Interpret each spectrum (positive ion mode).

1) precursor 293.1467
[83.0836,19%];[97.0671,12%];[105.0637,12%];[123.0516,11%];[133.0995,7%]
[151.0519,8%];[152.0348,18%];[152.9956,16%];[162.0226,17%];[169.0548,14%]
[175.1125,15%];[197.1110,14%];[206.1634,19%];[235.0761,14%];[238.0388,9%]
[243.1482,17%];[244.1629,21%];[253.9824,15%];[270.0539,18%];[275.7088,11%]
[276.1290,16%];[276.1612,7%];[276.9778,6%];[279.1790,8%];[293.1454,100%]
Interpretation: Best ion formula, uncertain: C13H22N2NaO4+. Another ion of the same compound would help confirm this. RT 193 s.

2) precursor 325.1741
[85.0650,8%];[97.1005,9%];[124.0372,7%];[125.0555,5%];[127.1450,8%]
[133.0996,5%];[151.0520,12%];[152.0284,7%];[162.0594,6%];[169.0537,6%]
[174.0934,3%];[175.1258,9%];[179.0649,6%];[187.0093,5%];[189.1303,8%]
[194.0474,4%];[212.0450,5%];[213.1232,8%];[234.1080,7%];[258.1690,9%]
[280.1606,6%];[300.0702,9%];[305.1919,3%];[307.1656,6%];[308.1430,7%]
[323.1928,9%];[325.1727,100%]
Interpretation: The ion is C14H26N2NaO5+. Another ion of the same compound would help confirm this. RT 196 s.

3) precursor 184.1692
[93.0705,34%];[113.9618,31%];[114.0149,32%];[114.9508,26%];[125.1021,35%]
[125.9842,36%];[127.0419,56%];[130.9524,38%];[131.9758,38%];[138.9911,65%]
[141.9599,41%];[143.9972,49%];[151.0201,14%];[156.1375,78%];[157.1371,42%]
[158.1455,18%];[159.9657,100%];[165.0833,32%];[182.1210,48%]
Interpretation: Precursor loses C2H4 to 156.1375. RT 203 s.

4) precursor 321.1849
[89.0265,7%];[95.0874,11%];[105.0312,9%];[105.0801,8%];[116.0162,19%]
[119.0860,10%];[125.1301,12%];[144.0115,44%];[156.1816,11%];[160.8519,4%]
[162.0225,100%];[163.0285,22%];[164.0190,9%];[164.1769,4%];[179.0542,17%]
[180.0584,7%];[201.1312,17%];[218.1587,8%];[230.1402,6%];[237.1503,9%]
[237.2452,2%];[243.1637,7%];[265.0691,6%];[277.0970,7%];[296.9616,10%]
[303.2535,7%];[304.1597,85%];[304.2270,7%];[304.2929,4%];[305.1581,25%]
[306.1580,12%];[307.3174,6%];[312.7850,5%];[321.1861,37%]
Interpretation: Precursor loses NH3 to 304.1597. Ranked ion formulas (unconfirmed): C14H29N2O4S+ 0.67. If right, neutral C14H28N2O4S, [M+H]+. If C14H29N2O4S+: peaks explained: 304.1597 C14H26NO4S+, 201.1312 C11H21OS+, 162.0225 C5H8NO3S+, 144.0115 C5H6NO2S+, 119.0860 C9H11+, 116.0162 C4H6NOS+. RT 204 s.

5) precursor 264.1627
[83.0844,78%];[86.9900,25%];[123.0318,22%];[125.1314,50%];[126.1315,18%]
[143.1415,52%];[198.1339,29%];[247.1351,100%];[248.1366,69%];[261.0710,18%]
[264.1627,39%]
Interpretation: Precursor loses NH3 to 247.1351. Fragments with one fitting formula: 125.1314 C9H17+, 83.0844 C6H11+. RT 204 s.

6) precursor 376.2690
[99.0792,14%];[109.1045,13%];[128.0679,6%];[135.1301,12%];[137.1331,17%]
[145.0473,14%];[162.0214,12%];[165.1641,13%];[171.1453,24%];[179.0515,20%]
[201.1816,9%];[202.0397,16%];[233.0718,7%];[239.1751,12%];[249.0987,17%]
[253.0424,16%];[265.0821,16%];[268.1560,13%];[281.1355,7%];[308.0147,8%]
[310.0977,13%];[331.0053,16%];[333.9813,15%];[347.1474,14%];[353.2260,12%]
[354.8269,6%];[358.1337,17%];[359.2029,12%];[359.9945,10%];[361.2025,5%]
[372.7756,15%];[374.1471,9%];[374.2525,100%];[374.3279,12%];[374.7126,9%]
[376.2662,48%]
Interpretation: Fragments with one fitting formula: 165.1641 C12H21+, 137.1331 C10H17+. Ranked ion formulas (unconfirmed): C19H38NO6+ 0.08. RT 205 s.

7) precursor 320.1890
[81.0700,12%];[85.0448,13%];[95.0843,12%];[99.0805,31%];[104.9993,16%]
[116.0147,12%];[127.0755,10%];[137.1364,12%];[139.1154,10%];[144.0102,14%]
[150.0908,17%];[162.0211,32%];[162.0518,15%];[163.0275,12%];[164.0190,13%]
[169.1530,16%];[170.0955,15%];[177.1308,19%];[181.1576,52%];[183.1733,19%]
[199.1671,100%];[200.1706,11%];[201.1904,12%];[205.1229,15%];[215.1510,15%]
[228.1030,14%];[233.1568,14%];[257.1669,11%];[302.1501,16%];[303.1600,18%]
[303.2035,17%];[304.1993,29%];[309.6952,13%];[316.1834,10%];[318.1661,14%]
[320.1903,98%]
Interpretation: Precursor loses NH3 to 303.1600. Fragments with one fitting formula: 81.0700 C6H9+. RT 207 s.

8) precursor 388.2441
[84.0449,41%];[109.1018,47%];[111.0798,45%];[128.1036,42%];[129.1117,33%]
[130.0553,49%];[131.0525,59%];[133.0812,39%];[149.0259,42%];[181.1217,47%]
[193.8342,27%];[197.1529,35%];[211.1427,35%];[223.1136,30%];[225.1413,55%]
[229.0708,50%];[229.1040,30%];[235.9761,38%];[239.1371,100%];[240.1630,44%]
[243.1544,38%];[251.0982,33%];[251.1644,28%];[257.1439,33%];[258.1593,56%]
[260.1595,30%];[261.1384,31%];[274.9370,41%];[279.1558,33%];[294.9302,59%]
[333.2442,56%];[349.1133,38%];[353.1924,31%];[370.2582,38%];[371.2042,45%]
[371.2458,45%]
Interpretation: Fragments with one fitting formula: 109.1018 C8H13+, 84.0449 C4H6NO+. RT 207 s.

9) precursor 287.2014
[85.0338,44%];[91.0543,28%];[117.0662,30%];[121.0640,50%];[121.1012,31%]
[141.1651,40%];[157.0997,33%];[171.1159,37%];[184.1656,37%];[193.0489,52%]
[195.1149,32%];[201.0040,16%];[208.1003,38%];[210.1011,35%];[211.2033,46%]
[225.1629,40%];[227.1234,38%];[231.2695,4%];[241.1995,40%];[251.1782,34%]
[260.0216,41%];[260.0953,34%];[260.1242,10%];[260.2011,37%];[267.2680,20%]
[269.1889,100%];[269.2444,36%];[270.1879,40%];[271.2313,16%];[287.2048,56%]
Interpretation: Precursor loses H2O to 269.1889, 2 H2O to 251.1782. Fragments with one fitting formula: 141.1651 C10H21+, 121.1012 C9H13+, 91.0543 C7H7+. RT 214 s.

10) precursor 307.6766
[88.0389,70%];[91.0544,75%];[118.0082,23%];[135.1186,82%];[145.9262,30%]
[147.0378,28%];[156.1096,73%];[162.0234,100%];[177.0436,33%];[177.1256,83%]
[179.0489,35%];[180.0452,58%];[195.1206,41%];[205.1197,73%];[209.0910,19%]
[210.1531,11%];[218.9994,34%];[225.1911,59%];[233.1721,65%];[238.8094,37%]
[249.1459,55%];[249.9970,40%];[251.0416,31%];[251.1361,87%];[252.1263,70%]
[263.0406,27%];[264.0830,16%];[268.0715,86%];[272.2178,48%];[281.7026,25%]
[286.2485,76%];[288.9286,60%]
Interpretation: Fragments with one fitting formula: 91.0544 C7H7+, 88.0389 C3H6NO2+. RT 215 s.

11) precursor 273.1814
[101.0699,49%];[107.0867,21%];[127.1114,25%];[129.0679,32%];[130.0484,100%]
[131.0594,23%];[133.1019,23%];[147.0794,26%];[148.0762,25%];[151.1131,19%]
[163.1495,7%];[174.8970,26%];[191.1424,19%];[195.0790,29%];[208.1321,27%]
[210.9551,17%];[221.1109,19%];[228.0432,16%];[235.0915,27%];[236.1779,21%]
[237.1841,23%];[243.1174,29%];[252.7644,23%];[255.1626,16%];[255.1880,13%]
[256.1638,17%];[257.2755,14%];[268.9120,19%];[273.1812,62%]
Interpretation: Fragments with one fitting formula: 133.1019 C10H13+, 107.0867 C8H11+, 101.0699 C4H9N2O+. RT 216 s.

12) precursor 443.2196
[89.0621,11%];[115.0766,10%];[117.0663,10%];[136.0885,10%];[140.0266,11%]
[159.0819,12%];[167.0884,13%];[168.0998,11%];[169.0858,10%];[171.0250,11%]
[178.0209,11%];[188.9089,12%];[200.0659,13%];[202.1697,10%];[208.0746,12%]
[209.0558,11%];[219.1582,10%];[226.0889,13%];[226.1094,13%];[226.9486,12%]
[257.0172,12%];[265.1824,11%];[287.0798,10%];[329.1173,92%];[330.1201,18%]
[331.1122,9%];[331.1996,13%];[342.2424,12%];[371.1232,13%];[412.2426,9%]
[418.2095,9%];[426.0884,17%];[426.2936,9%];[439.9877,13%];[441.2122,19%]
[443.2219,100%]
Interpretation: Fragments with one fitting formula: 115.0766 C6H11O2+. RT 218 s.

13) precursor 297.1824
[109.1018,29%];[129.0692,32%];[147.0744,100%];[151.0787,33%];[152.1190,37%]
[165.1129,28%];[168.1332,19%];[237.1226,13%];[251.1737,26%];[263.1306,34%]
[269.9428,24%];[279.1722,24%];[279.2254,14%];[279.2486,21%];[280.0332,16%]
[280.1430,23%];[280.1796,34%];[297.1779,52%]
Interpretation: Precursor loses H2O to 279.1722. Fragments with one fitting formula: 109.1018 C8H13+. RT 222 s.

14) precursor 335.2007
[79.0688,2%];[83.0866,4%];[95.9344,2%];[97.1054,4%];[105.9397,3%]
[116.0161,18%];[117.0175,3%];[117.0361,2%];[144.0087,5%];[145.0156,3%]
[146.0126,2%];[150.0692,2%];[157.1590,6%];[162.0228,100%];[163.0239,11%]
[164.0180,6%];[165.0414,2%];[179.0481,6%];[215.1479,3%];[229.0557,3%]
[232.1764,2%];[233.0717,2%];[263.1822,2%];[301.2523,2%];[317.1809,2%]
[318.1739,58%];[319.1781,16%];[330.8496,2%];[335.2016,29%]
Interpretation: Precursor loses NH3 to 318.1739. Best ion formula, uncertain: C15H31N2O4S+. RT 225 s.

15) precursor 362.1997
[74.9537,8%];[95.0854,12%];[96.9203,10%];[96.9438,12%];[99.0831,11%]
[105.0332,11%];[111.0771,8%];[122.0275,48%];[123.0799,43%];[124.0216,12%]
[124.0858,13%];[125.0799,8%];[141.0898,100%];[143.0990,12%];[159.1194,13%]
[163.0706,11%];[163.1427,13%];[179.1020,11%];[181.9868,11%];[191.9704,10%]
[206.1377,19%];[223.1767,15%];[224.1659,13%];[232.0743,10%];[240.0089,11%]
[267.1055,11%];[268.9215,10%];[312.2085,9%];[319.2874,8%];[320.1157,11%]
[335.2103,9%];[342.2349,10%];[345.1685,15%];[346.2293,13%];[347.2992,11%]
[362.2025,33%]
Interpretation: Precursor loses C8H13NO5 to 159.1194. Fragments with one fitting formula: 163.1427 C7H19N2O2+, 95.0854 C7H11+. RT 225 s.

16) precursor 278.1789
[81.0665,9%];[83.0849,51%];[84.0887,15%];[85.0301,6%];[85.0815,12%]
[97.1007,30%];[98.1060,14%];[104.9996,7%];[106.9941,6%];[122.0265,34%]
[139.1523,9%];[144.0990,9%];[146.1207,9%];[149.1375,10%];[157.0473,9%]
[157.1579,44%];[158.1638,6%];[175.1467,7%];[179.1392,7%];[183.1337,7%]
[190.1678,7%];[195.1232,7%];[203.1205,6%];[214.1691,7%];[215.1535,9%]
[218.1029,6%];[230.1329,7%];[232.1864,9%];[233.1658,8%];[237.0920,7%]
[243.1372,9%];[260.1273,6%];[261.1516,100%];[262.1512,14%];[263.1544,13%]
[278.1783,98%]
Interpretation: Precursor loses NH3 to 261.1516, C5H7NO3 to 149.1375. Fragments with one fitting formula: 97.1007 C7H13+, 83.0849 C6H11+. Ranked ion formulas (unconfirmed): C13H28NO3S+ 0.35. RT 226 s.

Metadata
Organism or sample type: Homo sapiens
Mass spectrometer: maXis
Study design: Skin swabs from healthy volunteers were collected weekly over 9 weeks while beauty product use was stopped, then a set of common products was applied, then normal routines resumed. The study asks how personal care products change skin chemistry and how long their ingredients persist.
Sample: clinical group: healthy; material: skin swab, Armpit; time: week 0.5; method: C18 positive ESI, maXis Q-TOF; treatment: personal products before study
Study: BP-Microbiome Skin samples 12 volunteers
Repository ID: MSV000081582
